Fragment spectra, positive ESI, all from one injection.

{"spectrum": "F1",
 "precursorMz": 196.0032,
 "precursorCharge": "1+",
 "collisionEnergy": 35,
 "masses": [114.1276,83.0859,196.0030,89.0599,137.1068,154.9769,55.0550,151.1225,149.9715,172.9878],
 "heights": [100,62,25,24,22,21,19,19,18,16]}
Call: Unknown. The spectrum may be mixed. Eluted at 4.6 min.

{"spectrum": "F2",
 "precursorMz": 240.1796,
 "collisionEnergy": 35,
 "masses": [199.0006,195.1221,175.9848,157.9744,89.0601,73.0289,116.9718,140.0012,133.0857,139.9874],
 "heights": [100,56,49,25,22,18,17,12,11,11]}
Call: C10H26NO5+; most likely C10H22O5 as [M+NH4]+. No structure assigned. Much of the strong signal is not assigned to this ion. Eluted at 4.6 min.

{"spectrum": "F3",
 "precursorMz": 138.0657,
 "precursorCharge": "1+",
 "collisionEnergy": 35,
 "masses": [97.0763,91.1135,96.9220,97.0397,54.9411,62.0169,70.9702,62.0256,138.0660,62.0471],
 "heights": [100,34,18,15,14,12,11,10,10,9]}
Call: Unassigned. Eluted at 4.7 min.

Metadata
MS platform: Thermo Q Exactive Orbitrap
Study design: Metabolite changes in the tectum of Xenopus laevis frogs were profiled after optic nerve crush injury, compared with sham surgery and uninjured controls. Tecta were collected 12 and 27 days after injury, with 3 tecta pooled per sample.
Run type: blank
Method: HILIC, positive ion mode
Data set: Metabolomic analysis of Axon Regeneration in Xenopus laevis Tectum
